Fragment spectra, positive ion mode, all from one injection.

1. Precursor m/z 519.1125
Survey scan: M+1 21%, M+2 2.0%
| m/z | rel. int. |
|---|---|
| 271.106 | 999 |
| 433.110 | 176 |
Composition C24H23O13+; not identified further. This scan alone may not settle the call. Much of the strong signal is not assigned to this ion. Observed at 50.3 min. Collision energy 35.

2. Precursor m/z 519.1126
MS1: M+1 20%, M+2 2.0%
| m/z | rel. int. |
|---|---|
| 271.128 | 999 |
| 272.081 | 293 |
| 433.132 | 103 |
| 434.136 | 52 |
Composition C24H23O13+; not identified further. This scan alone may not settle the call. Much of the strong signal is not assigned to this ion. Observed at 50.4 min. Collision energy 35.

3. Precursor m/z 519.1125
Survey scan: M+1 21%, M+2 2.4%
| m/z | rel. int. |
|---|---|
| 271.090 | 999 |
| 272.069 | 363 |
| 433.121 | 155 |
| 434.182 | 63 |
Composition C24H23O13+; not identified further. This scan alone may not settle the call. Much of the strong signal is not assigned to this ion. Observed at 50.4 min. Collision energy 35.

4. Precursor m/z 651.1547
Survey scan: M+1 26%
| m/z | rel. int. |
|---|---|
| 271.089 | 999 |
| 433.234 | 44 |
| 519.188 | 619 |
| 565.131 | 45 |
Composition C29H31O17+; not identified further. This scan alone may not settle the call. Much of the strong signal is not assigned to this ion. Observed at 50.4 min. Collision energy 35.

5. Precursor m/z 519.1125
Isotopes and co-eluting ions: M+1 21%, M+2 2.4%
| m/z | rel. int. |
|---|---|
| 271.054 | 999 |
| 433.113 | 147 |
Composition C24H23O13+; not identified further. This scan alone may not settle the call. Observed at 50.3 min. Collision energy 35.
Fragment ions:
433.113 C21H21O10+ (C3H2O3 lost)

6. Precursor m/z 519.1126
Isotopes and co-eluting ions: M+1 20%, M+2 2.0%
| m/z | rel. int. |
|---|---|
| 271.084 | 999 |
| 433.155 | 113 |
Composition C24H23O13+; not identified further. This scan alone may not settle the call. Observed at 50.4 min. Collision energy 35.

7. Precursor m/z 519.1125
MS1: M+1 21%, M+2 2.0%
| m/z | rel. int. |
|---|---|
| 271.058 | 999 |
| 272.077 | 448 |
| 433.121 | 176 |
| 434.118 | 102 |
Composition C24H23O13+; not identified further. This scan alone may not settle the call. Observed at 50.3 min. Collision energy 35.

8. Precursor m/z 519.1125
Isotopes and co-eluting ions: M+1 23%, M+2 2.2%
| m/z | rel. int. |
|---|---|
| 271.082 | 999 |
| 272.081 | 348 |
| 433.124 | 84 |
Tentatively Malonylgenistin, O=C(O)CC(=O)OCC1OC(Oc2cc(O)c3c(=O)c(-c4ccc(O)cc4)coc3c2)C(O)C(O)C1O or a related isomer (C24H22O13, [M+H]+). This scan alone may not settle the call. Observed at 50.4 min. Collision energy 35.
Chance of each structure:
Malonylgenistin, O=C(O)CC(=O)OCC1OC(Oc2cc(O)c3c(=O)c(-c4ccc(O)cc4)coc3c2)C(O)C(O)C1O as [M+H]+ (9%)
Pelargonidin 3-O-(6-O-malonyl-glucoside), O=C(O)CC(=O)OCC1OC(Oc2cc3c(O)cc(O)cc3[o+]c2-c2ccc(O)cc2)C(O)C(O)C1O as [M]+ (4%)
none of these (87%)
Fragment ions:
271.082 C12H15O7+

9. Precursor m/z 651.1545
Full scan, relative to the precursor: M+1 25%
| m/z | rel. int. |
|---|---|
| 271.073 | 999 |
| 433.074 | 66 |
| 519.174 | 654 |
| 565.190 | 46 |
Composition C29H31O17+; not identified further. This scan alone may not settle the call. Observed at 50.3 min. Collision energy 35.

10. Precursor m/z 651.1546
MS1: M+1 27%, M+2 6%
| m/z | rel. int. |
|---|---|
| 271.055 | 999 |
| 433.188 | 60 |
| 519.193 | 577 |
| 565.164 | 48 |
Composition C29H31O17+; not identified further. This scan alone may not settle the call. Observed at 50.4 min. Collision energy 35.

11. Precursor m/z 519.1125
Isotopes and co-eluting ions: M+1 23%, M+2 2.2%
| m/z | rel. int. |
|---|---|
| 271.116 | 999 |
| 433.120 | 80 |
Composition C24H23O13+; not identified further. This scan alone may not settle the call. Observed at 50.4 min. Collision energy 35.

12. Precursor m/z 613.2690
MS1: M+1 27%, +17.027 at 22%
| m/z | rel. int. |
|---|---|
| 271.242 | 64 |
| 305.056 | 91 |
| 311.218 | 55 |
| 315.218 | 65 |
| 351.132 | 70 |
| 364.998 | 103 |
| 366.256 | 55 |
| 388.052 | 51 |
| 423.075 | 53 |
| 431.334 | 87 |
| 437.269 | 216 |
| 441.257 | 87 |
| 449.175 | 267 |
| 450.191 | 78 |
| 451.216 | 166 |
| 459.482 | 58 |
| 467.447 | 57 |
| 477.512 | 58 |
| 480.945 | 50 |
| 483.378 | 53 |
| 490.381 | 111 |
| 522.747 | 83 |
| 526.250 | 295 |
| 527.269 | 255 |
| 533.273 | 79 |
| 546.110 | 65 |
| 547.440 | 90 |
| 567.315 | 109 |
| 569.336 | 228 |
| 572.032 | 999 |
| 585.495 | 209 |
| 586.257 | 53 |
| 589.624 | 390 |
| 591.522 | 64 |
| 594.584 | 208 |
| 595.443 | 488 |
Losses from the precursor: C3H2O3 to 527.269, C6H10O5 to 451.216. Observed at 50.3 min. Collision energy 35.

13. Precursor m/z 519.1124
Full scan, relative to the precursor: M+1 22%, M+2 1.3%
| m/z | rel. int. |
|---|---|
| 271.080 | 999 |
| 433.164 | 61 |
Composition C24H23O13+; not identified further. This scan alone may not settle the call. Observed at 50.4 min. Collision energy 35.

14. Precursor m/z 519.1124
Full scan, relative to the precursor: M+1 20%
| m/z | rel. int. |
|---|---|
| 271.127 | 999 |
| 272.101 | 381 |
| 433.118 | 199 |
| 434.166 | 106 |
Composition C24H23O13+; not identified further. This scan alone may not settle the call. Much of the strong signal is not assigned to this ion. Observed at 50.3 min. Collision energy 35.

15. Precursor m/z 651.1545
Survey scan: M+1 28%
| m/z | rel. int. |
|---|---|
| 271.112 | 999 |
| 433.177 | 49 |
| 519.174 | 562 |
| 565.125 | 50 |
Composition C29H31O17+; not identified further. This scan alone may not settle the call. Observed at 50.3 min. Collision energy 35.
Fragment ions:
271.112 C20H15O+

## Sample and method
Listed for the study as a whole: Petroselinum crispum, blank sample
MS platform: LTQ-FT (Thermo Fisher Scientific)
Run details: organism: Petroselinum crispum; tissue: shoot; cultivar: Paramount; treatment: cultivation shelf grown, 15N labeled
Project: LC-MS analysis of parsley
Repository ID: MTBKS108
